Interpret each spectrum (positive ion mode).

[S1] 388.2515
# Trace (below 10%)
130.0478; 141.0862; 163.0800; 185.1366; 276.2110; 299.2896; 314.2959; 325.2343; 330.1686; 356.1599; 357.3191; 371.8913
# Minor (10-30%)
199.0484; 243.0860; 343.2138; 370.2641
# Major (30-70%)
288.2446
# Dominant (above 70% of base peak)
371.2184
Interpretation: Composition C16H38NO9+; not identified further. This scan alone may not settle the call. RT 3.9 min.

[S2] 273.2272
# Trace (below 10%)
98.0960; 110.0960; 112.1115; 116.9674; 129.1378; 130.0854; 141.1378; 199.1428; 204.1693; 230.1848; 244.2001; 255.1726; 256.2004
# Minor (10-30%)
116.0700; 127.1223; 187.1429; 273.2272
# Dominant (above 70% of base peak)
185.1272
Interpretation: Likely formula C13H28N4O2 ([M+H]+, ion C13H29N4O2+). (p = 0.70). RT 8.2 min.
Annotated peaks: 116.0700 C5H10NO2+; 127.1223 C7H15N2+; 129.1378 C7H17N2+; 141.1378 C8H17N2+; 185.1272 C9H17N2O2+ loss of C4H12N2; 187.1429 C9H19N2O2+ loss of C4H10N2; 199.1428 C10H19N2O2+ loss of C3H10N2; 273.2272 C13H29N4O2+ precursor

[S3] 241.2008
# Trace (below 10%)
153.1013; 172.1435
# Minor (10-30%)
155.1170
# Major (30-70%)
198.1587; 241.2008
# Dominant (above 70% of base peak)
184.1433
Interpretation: Ion formula probably C12H25N4O+. (p = 0.58). RT 3.8 min.
Annotated peaks: 155.1170 C8H15N2O+ loss of C4H10N2; 184.1433 C9H18N3O+ loss of C3H7N; 198.1587 C10H20N3O+ loss of C2H5N; 241.2008 C12H25N4O+ precursor

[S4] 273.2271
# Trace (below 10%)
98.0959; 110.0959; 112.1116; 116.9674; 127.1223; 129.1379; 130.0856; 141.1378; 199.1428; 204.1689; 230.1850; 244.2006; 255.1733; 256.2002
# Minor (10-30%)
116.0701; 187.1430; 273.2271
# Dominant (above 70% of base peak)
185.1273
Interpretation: Likely formula C13H28N4O2 ([M+H]+, ion C13H29N4O2+). (p = 0.70). RT 9.5 min.
Annotated peaks: 116.0701 C5H10NO2+; 127.1223 C7H15N2+; 129.1379 C7H17N2+; 141.1378 C8H17N2+; 185.1273 C9H17N2O2+ loss of C4H12N2; 187.1430 C9H19N2O2+ loss of C4H10N2; 199.1428 C10H19N2O2+ loss of C3H10N2; 273.2271 C13H29N4O2+ precursor

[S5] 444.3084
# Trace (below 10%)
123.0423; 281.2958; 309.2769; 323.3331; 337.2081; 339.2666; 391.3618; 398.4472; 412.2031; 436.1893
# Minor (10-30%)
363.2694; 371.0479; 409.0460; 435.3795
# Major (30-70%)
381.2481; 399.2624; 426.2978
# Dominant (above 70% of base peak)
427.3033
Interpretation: Ion formula probably C27H42NO4+. Some main peaks are unassigned, so the spectrum may be mixed. RT 3.3 min.

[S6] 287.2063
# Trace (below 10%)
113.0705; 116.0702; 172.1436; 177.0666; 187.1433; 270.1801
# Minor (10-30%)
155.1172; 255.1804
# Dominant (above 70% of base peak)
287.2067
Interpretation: Mass differences fit CH4O to 255.1804. Formula candidates: C13H27N4O3+ (score 0.85, explains 88%). Top candidate: [M+H]+ of C13H26N4O3. Assuming C13H27N4O3+: fragments: 255.1804 C12H23N4O2+, 172.1436 C8H18N3O+, 155.1172 C8H15N2O+, 116.0702 C5H10NO2+, 113.0705 C5H9N2O+. RT 3.7 min.

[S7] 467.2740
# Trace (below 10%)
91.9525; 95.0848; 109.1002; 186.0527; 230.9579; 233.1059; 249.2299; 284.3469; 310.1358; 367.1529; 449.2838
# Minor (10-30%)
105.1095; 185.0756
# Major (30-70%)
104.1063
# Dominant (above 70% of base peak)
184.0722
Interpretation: Low-mass fragments fit 109.1002 C8H13+, 104.1063 C5H14NO+, 95.0848 C7H11+. RT 9.1 min.

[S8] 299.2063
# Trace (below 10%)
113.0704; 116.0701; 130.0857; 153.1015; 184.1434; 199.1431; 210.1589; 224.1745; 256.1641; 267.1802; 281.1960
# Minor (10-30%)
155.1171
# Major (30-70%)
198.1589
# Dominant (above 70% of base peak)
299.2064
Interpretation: Mass differences fit CH4O to 267.1802. Formula candidates: C14H27N4O3+ (score 0.74, explains 100%). Top candidate: [M+H]+ of C14H26N4O3. Assuming C14H27N4O3+: peaks explained: 267.1802 C13H23N4O2+, 256.1641 C12H22N3O3+, 210.1589 C11H20N3O+, 198.1589 C10H20N3O+, 184.1434 C9H18N3O+, 155.1171 C8H15N2O+, 153.1015 C8H13N2O+, 116.0701 C5H10NO2+. RT 3.7 min.

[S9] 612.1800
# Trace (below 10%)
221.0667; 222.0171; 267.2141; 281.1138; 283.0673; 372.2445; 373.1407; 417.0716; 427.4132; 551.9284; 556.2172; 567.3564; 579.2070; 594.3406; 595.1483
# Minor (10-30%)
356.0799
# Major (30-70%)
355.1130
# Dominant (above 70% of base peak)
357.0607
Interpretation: Formula candidates: C27H35NO13P+ (score 0.13, explains 63%). RT 7.1 min.

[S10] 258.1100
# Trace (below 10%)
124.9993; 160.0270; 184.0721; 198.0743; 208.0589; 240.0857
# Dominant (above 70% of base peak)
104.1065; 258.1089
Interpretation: Low-mass fragments fit 104.1065 C5H14NO+. Formula candidates: C15H16NO3+ (score 0.26, explains 54%). RT 2.7 min.

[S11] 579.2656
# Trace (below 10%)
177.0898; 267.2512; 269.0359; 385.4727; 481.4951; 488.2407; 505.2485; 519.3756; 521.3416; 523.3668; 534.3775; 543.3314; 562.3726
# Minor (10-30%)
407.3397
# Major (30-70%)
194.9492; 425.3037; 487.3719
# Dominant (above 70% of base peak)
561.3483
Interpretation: Composition C28H45NaO9P+; not identified further. This scan alone may not settle the call. Some main peaks are unassigned, so the spectrum may be mixed. RT 10.2 min.

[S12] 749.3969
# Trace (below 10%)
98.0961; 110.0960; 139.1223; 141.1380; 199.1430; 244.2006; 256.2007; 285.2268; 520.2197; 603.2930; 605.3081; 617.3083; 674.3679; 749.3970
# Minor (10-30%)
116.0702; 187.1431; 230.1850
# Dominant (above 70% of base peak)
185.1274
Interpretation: Low-mass fragments fit 116.0702 C5H10NO2+, 110.0960 C7H12N+, 98.0961 C6H12N+. RT 7.4 min.

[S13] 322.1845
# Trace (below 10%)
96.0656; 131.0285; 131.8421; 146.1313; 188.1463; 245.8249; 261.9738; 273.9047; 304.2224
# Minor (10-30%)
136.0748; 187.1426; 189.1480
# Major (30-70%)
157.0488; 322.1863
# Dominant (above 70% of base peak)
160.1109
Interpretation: Low-mass fragments fit 136.0748 C8H10NO+. RT 5.9 min.

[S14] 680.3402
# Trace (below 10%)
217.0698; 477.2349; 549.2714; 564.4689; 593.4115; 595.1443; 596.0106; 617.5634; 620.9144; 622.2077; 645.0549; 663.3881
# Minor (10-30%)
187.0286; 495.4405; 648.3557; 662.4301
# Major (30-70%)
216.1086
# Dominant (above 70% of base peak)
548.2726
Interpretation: Ion formula probably C39H46N5O6+. (p = 0.52). RT 6.9 min.
Annotated peaks: 216.1086 C7H14N5O3+; 548.2726 C31H38N3O6+; 549.2714 C35H37N2O4+

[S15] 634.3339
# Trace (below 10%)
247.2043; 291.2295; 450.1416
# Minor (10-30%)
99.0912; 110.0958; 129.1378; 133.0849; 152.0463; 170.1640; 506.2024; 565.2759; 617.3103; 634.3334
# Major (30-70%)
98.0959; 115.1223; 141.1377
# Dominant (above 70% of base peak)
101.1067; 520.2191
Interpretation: Mass differences fit NH3 to 617.3103. Low-mass fragments fit 170.1640 C9H20N3+, 141.1377 C8H17N2+, 129.1378 C7H17N2+, 115.1223 C6H15N2+, 110.0958 C7H12N+, 101.1067 C5H13N2+, 99.0912 C5H11N2+, 98.0959 C6H12N+. Formula candidates: C38H44N5O4+ (score 0.23, explains 93%). RT 8.3 min.

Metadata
Organism: Mus musculus
Mass spectrometer: LTQ Orbitrap Velos
Preparation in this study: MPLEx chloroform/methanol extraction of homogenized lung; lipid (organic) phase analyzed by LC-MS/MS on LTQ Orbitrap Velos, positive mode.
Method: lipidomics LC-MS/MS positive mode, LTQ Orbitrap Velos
Time: 7 days
Material: lung
Title: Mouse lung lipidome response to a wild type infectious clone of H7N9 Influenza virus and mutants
Tags: omics, lipidomics, H7N9
